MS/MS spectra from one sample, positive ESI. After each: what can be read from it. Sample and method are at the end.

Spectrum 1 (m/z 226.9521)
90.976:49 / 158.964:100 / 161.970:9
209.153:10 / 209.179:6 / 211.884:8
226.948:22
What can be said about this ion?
Likely inorganic or metal-containing ion. Confidence 0.80. Eluted at 7.8 min.

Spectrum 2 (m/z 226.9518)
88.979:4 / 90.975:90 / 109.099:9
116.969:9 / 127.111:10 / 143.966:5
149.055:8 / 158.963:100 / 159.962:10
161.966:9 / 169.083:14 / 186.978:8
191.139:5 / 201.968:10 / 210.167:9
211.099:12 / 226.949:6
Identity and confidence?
Likely inorganic or metal-containing ion. Confidence 0.80. Eluted at 7.7 min.

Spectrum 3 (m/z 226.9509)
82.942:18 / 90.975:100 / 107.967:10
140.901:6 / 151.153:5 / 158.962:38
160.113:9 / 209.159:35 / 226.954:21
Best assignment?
Likely inorganic or metal-containing ion. Confidence 0.80. Eluted at 7.9 min.

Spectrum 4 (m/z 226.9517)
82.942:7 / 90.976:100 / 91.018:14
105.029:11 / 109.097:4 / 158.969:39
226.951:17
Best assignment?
Likely inorganic or metal-containing ion. A better scan would help confirm this. Confidence 0.78. Eluted at 7.9 min.

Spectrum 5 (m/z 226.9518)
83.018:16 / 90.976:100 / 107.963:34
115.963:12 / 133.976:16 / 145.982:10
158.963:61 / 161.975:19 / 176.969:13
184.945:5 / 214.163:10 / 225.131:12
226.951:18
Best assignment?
Likely inorganic or metal-containing ion. A better scan would help confirm this. Confidence 0.78. Eluted at 7.9 min.

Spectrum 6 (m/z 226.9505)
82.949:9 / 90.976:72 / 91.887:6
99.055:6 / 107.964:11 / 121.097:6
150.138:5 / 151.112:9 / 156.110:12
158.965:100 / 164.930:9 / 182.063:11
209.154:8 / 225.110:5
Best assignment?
Probably not a sample metabolite as such: salt cluster ion, C3H3O6Na4+. A better scan would help confirm this. Confidence 0.95. Eluted at 7.8 min.

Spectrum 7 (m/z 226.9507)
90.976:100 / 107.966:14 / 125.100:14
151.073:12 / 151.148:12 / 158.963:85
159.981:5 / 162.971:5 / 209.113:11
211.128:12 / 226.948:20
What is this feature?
Probably not a sample metabolite as such: salt cluster ion, C3H3O6Na4+. Confidence 0.97. Eluted at 7.8 min.

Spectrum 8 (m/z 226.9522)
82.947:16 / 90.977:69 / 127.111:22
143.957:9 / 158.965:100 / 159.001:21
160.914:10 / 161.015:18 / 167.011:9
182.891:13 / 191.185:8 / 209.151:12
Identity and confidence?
Probably not a sample metabolite as such: salt cluster ion, C3HO4F3Na3+. A better scan would help confirm this. Confidence 0.95. Eluted at 8.0 min.

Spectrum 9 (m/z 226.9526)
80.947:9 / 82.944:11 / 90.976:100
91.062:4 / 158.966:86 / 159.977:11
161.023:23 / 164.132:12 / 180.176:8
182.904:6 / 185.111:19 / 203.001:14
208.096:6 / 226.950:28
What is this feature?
Likely inorganic or metal-containing ion. A better scan would help confirm this. Confidence 0.78. Eluted at 8.0 min.

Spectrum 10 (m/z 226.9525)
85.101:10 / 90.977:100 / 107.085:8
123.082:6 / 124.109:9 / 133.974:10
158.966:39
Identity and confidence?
Probably not a sample metabolite as such: salt cluster ion, C3H3O6Na4+. A better scan would help confirm this. Confidence 0.95. Eluted at 7.8 min.

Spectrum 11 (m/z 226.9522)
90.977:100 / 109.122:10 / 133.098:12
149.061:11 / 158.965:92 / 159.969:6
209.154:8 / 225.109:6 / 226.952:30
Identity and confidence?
Probably not a sample metabolite as such: salt cluster ion, C3HO4F3Na3+. A better scan would help confirm this. Confidence 0.95. Eluted at 8.0 min.

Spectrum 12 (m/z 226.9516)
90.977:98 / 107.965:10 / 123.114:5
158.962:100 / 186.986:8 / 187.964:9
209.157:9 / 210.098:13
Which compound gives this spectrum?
Probably not a sample metabolite as such: salt cluster ion, C3H3O6Na4+. A better scan would help confirm this. Confidence 0.95. Eluted at 7.8 min.

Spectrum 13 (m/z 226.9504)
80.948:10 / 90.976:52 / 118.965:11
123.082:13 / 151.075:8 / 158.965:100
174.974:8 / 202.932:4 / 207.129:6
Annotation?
Likely inorganic or metal-containing ion. Confidence 0.80. Eluted at 7.7 min.

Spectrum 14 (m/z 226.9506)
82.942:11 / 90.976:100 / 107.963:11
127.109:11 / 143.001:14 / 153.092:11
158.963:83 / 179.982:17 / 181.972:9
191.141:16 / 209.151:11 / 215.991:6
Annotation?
Likely inorganic or metal-containing ion. Confidence 0.80. Eluted at 7.5 min.

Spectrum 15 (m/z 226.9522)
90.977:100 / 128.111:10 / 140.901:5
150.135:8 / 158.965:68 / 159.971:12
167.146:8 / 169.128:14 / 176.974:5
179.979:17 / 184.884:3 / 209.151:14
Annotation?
Likely inorganic or metal-containing ion. Confidence 0.80. Eluted at 7.7 min.

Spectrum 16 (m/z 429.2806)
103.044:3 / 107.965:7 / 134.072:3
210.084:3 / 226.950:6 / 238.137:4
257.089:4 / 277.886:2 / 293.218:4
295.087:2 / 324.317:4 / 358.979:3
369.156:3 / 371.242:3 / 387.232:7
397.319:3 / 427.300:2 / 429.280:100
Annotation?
Ion formula probably C21H42NaO7+. This ion alone may not settle the call. Eluted at 7.5 min.

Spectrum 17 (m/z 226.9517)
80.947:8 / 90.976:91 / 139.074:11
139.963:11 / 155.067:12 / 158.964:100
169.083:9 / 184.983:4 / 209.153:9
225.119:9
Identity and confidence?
Probably not a sample metabolite as such: salt cluster ion, C3HO4F3Na3+. A better scan would help confirm this. Confidence 0.95. Eluted at 8.0 min.

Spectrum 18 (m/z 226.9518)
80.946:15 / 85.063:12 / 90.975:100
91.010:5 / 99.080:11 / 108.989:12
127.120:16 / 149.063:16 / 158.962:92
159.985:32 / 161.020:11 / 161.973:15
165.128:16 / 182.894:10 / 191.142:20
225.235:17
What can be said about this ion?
Probably not a sample metabolite as such: salt cluster ion, C3H3O6Na4+. A better scan would help confirm this. Confidence 0.95. Eluted at 7.8 min.

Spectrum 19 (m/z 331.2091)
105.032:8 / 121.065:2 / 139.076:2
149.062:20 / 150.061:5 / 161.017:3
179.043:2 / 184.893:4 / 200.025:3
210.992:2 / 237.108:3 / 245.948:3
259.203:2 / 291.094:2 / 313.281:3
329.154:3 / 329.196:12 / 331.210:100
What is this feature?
Unknown. Eluted at 7.5 min.

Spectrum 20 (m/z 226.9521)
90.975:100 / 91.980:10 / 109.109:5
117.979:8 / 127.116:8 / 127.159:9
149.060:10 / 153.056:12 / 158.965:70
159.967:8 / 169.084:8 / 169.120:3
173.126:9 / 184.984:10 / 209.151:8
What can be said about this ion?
Likely inorganic or metal-containing ion. A better scan would help confirm this. Confidence 0.73. Eluted at 7.4 min.

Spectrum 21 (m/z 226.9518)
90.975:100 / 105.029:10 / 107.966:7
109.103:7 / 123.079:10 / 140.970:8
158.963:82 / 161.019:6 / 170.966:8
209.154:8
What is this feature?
Probably not a sample metabolite as such: salt cluster ion, C3H3O6Na4+. A better scan would help confirm this. Confidence 0.95. Eluted at 7.7 min.

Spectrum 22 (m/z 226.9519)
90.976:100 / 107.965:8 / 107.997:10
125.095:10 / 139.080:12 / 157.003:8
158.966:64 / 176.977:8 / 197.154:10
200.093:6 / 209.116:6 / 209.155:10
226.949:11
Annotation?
Probably not a sample metabolite as such: salt cluster ion, C3HO4F3Na3+. A better scan would help confirm this. Confidence 0.95. Eluted at 8.0 min.

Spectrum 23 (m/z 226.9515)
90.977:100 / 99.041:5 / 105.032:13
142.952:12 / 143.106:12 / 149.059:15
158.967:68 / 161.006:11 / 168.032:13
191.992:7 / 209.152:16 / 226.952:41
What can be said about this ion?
Probably not a sample metabolite as such: salt cluster ion, C3H3O6Na4+. A better scan would help confirm this. Confidence 0.95. Eluted at 7.7 min.

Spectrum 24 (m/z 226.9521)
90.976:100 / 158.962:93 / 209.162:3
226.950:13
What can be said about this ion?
Probably not a sample metabolite as such: salt cluster ion, C3H3O6Na4+. A better scan would help confirm this. Confidence 0.92. Eluted at 7.9 min.

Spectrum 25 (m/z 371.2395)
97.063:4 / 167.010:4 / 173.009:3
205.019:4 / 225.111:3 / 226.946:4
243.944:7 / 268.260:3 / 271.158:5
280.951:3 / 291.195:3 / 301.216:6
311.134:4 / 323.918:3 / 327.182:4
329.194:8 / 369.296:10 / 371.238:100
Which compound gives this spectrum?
Losses from the precursor: C3H6 to 329.194. Eluted at 7.4 min.

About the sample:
Acquired on: maXis
Study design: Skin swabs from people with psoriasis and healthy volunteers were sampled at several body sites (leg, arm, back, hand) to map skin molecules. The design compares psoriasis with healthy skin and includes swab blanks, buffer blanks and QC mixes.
Run type: blank
Data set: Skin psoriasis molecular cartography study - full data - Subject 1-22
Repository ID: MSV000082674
